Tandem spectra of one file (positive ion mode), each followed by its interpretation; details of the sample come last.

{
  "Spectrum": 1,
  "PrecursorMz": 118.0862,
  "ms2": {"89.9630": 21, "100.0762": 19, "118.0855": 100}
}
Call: The ion is C5H12NO2+. This scan alone may not settle the call. Observed at 87 s.

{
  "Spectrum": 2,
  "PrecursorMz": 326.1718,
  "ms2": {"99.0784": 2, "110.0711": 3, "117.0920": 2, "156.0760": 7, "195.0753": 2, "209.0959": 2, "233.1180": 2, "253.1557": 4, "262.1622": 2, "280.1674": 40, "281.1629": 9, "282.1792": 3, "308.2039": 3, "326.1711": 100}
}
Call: Tentative formulas, best first: C15H24N3O5+ (score 0.75, explains 65%). If right, neutral C15H23N3O5, [M+H]+. Under C15H24N3O5+: main product ions: 280.1674 C14H22N3O3+, 253.1557 C13H21N2O3+, 233.1180 C14H17O3+, 195.0753 C9H11N2O3+, 156.0760 C6H10N3O2+, 117.0920 C6H13O2+, 110.0711 C5H8N3+. Observed at 117 s.

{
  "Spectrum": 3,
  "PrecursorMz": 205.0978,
  "ms2": {"118.0663": 11, "144.0816": [5, "C10H10N+ loss of CH3NO2"], "146.0604": [15, "C9H8NO+ loss of C2H5NO"], "159.0883": 3, "160.0737": 4, "169.0827": 6, "169.1335": 3, "170.0590": 3, "171.0649": 4, "187.0091": 3, "187.1010": 6, "188.0708": [100, "C11H10NO2+ loss of NH3"], "189.0748": 13, "205.0972": [19, "C11H13N2O2+ (precursor)"]}
}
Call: Ion C11H13N2O2+, likely [M+H]+ of C11H12N2O2; structure open. This scan alone may not settle the call. Observed at 74 s.
Structure candidates for C11H12N2O2 [M+H]+, most likely first: Tryptophan, NC(Cc1c[nH]c2ccccc12)C(=O)O: 21% | 2-(1H-indol-3-ylmethylamino)acetic acid, O=C(O)CNCc1c[nH]c2ccccc12: 17% | none of these: 62%

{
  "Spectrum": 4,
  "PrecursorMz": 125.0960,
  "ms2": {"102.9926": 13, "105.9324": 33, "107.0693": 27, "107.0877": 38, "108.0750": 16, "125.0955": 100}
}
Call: Ion C8H13O+, likely [M+H]+ of C8H12O; structure open. Observed at 84 s.

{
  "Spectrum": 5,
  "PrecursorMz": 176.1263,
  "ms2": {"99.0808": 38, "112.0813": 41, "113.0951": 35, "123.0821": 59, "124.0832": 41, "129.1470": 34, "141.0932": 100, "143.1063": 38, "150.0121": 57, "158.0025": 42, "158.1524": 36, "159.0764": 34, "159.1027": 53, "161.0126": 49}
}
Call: Not annotated. Observed at 77 s.

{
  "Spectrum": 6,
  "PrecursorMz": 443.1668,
  "ms2": {"128.0671": 9, "132.1012": 8, "148.1222": 10, "180.0321": 8, "188.0707": 15, "213.0776": 10, "229.1181": 9, "232.7376": 12, "233.0779": [100, "C11H14NaO4+"], "233.2261": 8, "234.0784": 22, "241.0946": 9, "243.0509": [10, "C10H11O7+"], "441.3692": 8}
}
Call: Best ion formula, uncertain: C22H28NaO8+. This scan alone may not settle the call. Observed at 74 s.

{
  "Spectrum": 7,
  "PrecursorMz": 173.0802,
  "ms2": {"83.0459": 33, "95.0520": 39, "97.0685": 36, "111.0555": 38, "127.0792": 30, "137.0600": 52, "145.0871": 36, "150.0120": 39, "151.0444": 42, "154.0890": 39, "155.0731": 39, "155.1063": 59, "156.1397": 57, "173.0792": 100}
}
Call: Small ions: 111.0555 C5H7N2O+. Observed at 103 s.

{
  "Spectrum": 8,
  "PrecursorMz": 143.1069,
  "ms2": {"81.0688": 3, "82.9264": 4, "83.0854": [6, "C6H11+ loss of C2H4O2"], "85.0639": [4, "C5H9O+ loss of C3H6O"], "92.0566": 4, "97.1010": [5, "C7H13+ loss of CH2O2"], "98.0975": 4, "107.0865": [13, "C8H11+ loss of 2 H2O"], "108.1039": 4, "111.0356": 3, "125.0959": [61, "C8H13O+ loss of H2O"], "126.1001": 5, "131.0424": 3, "143.1072": [100, "C8H15O2+ (precursor)"]}
}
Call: Ion C8H15O2+, likely [M+H]+ of C8H14O2; structure open. Likely class: Lactones. Observed at 82 s.
Structure candidates for C8H14O2 [M+H]+, most likely first: CCCC1CCCC(=O)O1: 21% | gamma-Octanolactone, CCCCC1CCC(=O)O1: 13% | 4,4-dimethyloxepan-2-one, CC1(C)CCCOC(=O)C1: 7% | none of these: 59%

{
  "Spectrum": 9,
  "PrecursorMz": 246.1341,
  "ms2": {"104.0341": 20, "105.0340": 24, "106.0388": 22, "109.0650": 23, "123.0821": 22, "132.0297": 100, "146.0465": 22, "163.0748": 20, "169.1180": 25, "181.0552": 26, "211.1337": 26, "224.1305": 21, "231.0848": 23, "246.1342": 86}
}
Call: Best ion formula, uncertain: C11H20NO5+. Much of the strong signal is not assigned to this ion. Observed at 109 s.

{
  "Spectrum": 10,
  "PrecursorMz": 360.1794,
  "ms2": {"99.0863": 10, "105.0314": 28, "106.0387": 10, "132.0980": 10, "163.0748": [100, "C10H11O2+"], "163.1011": 9, "164.0789": 29, "183.1027": [9, "C10H15O3+"], "232.1314": 9, "247.1837": 11, "301.1777": 8, "319.0815": 8, "319.1597": 11, "329.0616": 8}
}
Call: The ion is C20H26NO5+. This scan alone may not settle the call. Observed at 91 s.

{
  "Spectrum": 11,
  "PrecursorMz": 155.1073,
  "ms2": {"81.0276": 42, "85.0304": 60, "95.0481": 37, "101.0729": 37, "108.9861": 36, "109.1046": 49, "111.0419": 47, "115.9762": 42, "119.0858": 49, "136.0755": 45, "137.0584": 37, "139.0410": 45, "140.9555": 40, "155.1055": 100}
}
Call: The ion is C9H15O2+. Much of the strong signal is not assigned to this ion. Observed at 97 s.

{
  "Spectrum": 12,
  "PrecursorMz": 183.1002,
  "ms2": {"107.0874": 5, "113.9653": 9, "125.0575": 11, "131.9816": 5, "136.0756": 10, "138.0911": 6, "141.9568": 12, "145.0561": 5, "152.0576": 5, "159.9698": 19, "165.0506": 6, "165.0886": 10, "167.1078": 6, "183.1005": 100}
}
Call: Losses from the precursor: H2O to 165.0886, CH5N to 152.0576. Observed at 85 s.

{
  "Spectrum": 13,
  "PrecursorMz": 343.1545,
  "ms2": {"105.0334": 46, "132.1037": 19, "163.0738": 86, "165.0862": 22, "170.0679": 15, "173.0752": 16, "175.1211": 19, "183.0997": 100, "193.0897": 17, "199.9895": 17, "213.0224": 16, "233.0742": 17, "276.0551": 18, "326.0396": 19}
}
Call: Ion C20H23O5+, likely [M+H]+ of C20H22O5; structure open. Much of the strong signal is not assigned to this ion. Observed at 91 s.

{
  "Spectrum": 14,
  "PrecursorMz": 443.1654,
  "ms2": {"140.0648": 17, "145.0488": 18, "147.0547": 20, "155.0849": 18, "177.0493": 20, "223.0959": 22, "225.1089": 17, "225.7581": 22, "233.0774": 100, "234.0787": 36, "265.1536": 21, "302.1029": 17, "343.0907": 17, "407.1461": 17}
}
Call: Best ion formula, uncertain: C22H28NaO8+. This scan alone may not settle the call. Observed at 114 s.

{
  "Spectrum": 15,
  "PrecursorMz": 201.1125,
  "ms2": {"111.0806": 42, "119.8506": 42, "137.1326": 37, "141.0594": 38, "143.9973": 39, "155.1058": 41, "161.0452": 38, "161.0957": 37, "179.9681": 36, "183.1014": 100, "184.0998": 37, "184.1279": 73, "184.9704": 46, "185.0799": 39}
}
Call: Ion C10H17O4+, likely [M+H]+ of C10H16O4; structure open. Much of the strong signal is not assigned to this ion. Observed at 115 s.

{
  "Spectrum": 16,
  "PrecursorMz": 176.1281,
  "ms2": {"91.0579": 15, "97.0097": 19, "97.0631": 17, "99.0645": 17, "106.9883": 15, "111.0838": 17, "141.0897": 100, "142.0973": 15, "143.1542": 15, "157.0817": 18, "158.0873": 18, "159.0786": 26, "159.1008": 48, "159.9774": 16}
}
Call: The ion is C8H18NO3+. Much of the strong signal is not assigned to this ion. Observed at 97 s.

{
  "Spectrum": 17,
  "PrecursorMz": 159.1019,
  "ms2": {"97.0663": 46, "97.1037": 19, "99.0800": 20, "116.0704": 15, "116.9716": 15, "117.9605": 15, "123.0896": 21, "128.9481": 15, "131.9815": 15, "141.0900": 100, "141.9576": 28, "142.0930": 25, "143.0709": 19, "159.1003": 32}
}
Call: Ion C8H15O3+, likely [M+H]+ of C8H14O3; structure open. Much of the strong signal is not assigned to this ion. Observed at 91 s.

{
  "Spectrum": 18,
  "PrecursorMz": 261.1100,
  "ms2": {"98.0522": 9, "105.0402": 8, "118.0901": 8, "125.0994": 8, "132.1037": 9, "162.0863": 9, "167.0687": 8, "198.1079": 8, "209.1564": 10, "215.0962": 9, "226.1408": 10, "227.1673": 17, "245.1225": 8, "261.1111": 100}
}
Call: Best ion formula, uncertain: C13H18NaO4+. This scan alone may not settle the call. Observed at 85 s.

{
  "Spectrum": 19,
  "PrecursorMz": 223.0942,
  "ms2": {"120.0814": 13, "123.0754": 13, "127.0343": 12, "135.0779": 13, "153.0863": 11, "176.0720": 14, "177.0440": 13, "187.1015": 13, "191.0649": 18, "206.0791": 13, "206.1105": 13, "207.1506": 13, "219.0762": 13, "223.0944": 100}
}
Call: Small ions: 120.0814 C8H10N+. Observed at 118 s.

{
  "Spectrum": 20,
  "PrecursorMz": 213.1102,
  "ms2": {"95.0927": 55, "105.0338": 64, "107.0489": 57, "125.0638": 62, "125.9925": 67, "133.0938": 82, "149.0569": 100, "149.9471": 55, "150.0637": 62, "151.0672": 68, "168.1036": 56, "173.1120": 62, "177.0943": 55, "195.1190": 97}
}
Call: Unassigned. Observed at 105 s.

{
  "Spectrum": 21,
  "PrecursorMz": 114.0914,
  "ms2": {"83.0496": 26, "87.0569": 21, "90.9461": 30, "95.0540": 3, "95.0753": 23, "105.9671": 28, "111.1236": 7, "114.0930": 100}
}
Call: Losses from the precursor: CH5N to 83.0496. Small ions: 83.0496 C5H7O+. Observed at 99 s.

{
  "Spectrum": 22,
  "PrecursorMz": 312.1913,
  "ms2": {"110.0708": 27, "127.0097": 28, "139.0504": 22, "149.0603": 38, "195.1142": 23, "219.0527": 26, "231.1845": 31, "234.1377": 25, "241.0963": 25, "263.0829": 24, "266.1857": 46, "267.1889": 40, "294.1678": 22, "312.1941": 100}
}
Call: Best ion formula, uncertain: C15H26N3O4+. This spectrum alone may not be enough to confirm it. Observed at 96 s.

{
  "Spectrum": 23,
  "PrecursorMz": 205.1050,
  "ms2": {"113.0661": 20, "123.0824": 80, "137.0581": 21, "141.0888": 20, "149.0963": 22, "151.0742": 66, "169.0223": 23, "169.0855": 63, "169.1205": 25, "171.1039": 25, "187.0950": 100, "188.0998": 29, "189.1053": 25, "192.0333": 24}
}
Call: Losses from the precursor: H2O to 187.0950, CH2O2 + H2O to 141.0888. Observed at 118 s.

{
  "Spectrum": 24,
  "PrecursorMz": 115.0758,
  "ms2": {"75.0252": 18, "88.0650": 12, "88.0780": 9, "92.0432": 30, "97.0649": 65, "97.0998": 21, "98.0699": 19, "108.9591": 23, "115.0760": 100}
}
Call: Ion C6H11O2+, likely [M+H]+ of C6H10O2; structure open. Observed at 114 s.

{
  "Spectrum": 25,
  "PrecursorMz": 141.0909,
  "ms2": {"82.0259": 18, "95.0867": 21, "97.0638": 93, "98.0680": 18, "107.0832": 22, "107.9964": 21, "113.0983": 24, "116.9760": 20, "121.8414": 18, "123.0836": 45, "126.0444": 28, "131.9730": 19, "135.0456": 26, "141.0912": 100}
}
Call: The ion is C8H13O2+. Observed at 102 s.

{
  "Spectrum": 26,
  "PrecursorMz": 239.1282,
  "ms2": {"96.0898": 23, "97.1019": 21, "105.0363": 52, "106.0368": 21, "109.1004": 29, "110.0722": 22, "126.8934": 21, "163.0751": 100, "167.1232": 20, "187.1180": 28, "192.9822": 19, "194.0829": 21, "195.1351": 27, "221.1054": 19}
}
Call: Ion C13H19O4+, likely [M+H]+ of C13H18O4; structure open. Much of the strong signal is not assigned to this ion. Observed at 92 s.

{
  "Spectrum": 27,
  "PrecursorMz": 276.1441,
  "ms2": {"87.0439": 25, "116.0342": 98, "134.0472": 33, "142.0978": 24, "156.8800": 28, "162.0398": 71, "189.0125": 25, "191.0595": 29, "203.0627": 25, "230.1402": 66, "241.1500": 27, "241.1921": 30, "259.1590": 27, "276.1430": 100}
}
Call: Small ions: 116.0342 C4H6NO3+, 87.0439 C4H7O2+. Observed at 102 s.

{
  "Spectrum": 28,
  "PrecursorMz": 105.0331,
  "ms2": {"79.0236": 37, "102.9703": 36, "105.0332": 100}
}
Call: Best ion formula, uncertain: C7H5O+. Possibly formed in the source. Observed at 105 s.

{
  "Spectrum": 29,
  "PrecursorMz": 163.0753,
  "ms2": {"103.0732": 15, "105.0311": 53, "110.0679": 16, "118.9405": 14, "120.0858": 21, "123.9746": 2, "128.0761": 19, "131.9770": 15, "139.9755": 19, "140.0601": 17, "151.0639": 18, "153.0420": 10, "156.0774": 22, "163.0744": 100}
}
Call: The ion is C10H11O2+. This scan alone may not settle the call. Much of the strong signal is not assigned to this ion. Observed at 88 s.

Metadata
Organism: Homo sapiens
MS platform: maXis
Study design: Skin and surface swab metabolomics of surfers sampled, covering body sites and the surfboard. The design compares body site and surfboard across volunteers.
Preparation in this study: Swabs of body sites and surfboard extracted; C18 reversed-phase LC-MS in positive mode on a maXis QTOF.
Sample metadata: material: skin swab: Ear; method: C18 reversed phase, positive mode, maXis
Dataset: Surferbiome Ireland
MassIVE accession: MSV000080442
